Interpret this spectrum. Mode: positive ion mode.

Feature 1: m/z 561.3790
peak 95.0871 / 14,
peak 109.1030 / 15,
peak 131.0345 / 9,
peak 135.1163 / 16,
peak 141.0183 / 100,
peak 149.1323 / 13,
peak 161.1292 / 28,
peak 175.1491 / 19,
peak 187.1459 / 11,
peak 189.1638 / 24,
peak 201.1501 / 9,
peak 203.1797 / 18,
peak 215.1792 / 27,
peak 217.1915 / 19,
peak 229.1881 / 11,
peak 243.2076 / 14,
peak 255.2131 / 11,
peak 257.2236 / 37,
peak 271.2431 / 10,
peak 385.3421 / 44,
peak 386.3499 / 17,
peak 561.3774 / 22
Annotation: Best ion formula, uncertain: C33H53O7+. This scan alone may not settle the call. RT 6.7 min.

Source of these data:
Source: Mus musculus
Mass spectrometer: maXis
Preparation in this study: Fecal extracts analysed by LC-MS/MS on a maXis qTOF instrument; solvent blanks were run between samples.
Material: feces
Time: 24 hours
Treatment: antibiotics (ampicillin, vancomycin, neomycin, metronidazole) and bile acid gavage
Method: maXis qTOF, LC-MS/MS
Title: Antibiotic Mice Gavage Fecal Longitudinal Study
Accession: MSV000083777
